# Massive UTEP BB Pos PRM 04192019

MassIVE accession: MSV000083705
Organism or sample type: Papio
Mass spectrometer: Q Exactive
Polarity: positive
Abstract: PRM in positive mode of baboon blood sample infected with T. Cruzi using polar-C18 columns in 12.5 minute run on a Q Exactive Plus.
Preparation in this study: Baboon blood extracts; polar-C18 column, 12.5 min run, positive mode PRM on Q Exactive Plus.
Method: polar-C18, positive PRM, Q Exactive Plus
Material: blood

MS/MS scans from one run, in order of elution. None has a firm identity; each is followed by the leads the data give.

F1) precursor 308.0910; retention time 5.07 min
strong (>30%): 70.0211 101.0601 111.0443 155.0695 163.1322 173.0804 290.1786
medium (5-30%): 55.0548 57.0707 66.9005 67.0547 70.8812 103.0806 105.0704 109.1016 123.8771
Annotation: Fragments with one fitting formula: 109.1016 C8H13+, 105.0704 C8H9+, 67.0547 C5H7+, 57.0707 C4H9+, 55.0548 C4H7+. No formula scored well. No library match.

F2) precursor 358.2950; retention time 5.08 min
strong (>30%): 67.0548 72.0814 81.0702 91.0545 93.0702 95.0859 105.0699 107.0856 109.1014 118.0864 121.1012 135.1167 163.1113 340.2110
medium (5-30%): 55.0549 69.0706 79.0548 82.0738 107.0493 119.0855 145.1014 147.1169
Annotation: Tentative composition C20H40NO4+. This scan alone may not settle the call. (p = 0.77).
Fragment ions: 55.0549 C4H7+; 67.0548 C5H7+; 69.0706 C5H9+; 79.0548 C6H7+; 81.0702 C6H9+; 91.0545 C7H7+; 93.0702 C7H9+; 95.0859 C7H11+; 105.0699 C8H9+; 107.0493 C7H7O+; 107.0856 C8H11+; 109.1014 C8H13+; 119.0855 C9H11+; 121.1012 C9H13+; 135.1167 C10H15+; 145.1014 C11H13+; 147.1169 C11H15+; 163.1113 C11H15O+

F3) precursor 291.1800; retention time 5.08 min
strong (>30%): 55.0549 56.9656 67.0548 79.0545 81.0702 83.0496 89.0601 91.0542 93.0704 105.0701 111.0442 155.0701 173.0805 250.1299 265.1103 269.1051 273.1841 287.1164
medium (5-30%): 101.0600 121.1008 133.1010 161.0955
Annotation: C14H27O6+; most likely C14H26O6 as [M+H]+. No structure assigned. This scan alone may not settle the call. (p = 0.93).
Candidates for C14H26O6 [M+H]+, with the chance of each: 6-[2-(2-butoxyethoxy)ethoxy]-6-oxohexanoic acid, CCCCOCCOCCOC(=O)CCCCC(=O)O (42%); something else (58%)
Fragment ions: 55.0549 C4H7+; 67.0548 C5H7+; 79.0545 C6H7+; 81.0702 C6H9+; 83.0496 C5H7O+; 89.0601 C4H9O2+; 91.0542 C7H7+; 93.0704 C7H9+; 101.0600 C5H9O2+; 105.0701 C8H9+; 111.0442 C6H7O2+; 121.1008 C9H13+; 133.1010 C10H13+; 155.0701 C8H11O3+; 161.0955 C11H13O+; 173.0805 C8H13O4+

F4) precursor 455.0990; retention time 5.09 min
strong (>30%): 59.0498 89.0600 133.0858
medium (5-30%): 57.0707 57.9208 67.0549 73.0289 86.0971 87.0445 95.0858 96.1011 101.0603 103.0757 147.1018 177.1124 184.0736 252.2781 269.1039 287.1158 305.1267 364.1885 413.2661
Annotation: Fragments with one fitting formula: 95.0858 C7H11+, 89.0600 C4H9O2+, 87.0445 C4H7O2+, 86.0971 C5H12N+, 73.0289 C3H5O2+, 67.0549 C5H7+, 59.0498 C3H7O+, 57.0707 C4H9+. No formula scored well. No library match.

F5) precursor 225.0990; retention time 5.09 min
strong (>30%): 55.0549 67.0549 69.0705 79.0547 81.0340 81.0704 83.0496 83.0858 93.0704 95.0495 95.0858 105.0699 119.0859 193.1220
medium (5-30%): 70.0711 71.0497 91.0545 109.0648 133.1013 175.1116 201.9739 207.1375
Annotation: Fragments with one fitting formula: 133.1013 C10H13+, 119.0859 C9H11+, 95.0858 C7H11+, 93.0704 C7H9+, 91.0545 C7H7+, 83.0858 C6H11+, 81.0704 C6H9+, 79.0547 C6H7+, 69.0705 C5H9+, 67.0549 C5H7+, 55.0549 C4H7+. No formula scored well. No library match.

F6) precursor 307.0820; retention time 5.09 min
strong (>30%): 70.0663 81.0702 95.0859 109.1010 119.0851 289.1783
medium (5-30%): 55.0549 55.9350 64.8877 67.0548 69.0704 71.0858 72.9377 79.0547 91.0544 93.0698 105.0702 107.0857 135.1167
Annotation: Tentative composition C16H11N4O3+. The call may need more than this one scan.

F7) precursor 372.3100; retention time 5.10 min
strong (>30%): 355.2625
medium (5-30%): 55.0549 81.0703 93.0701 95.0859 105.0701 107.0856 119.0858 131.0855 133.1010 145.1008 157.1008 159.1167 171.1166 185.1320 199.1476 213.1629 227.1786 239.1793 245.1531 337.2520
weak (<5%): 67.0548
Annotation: Ion formula C21H42NO4+; adduct and structure open. This scan alone may not settle the call. Much of the strong signal is not assigned to this ion.

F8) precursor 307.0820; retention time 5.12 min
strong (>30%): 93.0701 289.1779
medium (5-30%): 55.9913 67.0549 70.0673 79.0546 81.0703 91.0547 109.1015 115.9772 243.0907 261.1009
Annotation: Tentative composition C16H11N4O3+. The call may need more than this one scan.
